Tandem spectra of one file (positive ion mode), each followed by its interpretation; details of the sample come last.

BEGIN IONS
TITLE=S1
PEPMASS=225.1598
58.0653 135 C3H8N+
79.0542 200 C6H7+
80.0574 130
84.0807 378 C5H10N+
85.0395 123 C3H5N2O+
86.0964 315 C5H12N+
92.0573 113
93.0697 419 C7H9+
94.0733 459
112.0754 116 C6H10NO+
113.1073 211 C6H13N2+
121.0647 111 C8H9O+
122.0681 235
141.1020 276 C7H13N2O+ (loss of C5H8O)
165.0547 115
166.0583 336
197.1646 186 C11H21N2O+ (loss of CO)
225.1595 999 C12H21N2O2+ precursor
END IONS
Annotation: Best ion formula, uncertain: C12H21N2O2+. This spectrum alone may not be enough to confirm it. It comes off at 2.7 min.

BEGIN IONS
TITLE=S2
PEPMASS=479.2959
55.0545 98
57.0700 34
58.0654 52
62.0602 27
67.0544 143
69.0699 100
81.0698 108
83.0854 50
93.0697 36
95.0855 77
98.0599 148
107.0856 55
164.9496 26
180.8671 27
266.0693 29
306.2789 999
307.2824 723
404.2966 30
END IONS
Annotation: Best ion formula, uncertain: C23H45NO7P+. What was isolated is the M+1 isotope of that ion. It comes off at 8.3 min.

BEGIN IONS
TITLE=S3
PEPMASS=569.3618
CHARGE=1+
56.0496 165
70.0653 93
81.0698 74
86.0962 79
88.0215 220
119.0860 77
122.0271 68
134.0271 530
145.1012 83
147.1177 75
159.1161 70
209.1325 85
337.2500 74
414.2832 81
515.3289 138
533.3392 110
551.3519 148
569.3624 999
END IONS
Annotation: Neutral losses: H2O to 551.3519, 3 H2O to 515.3289. Low-mass fragments fit 159.1161 C12H15+, 145.1012 C11H13+, 119.0860 C9H11+, 86.0962 C5H12N+, 81.0698 C6H9+, 70.0653 C4H8N+, 56.0496 C3H6N+. Often a marker: 70.0653 (proline immonium); isomers are possible. It comes off at 5.3 min.

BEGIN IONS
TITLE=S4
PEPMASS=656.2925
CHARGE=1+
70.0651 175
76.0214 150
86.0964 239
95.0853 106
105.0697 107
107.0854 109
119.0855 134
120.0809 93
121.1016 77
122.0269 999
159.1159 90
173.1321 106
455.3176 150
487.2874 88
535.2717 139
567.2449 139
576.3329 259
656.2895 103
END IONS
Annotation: Low-mass fragments fit 173.1321 C13H17+, 121.1016 C9H13+, 120.0809 C8H10N+, 119.0855 C9H11+, 107.0854 C8H11+, 105.0697 C8H9+, 95.0853 C7H11+, 86.0964 C5H12N+, 70.0651 C4H8N+. Often a marker: 86.0964 (leucine or isoleucine immonium), 70.0651 (proline immonium); isomers are possible. It comes off at 4.9 min.

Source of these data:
Organism: Mus musculus
Mass spectrometer: Q Exactive
Study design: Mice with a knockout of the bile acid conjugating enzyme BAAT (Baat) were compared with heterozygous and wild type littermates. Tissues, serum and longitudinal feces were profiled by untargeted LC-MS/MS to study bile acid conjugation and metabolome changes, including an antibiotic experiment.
Material: feces
Genotype: Baat knockout
Extract: 70% methanol
Project: BAAT knockout mouse metabolome
Tags: Mouse, bile acid, BAAT
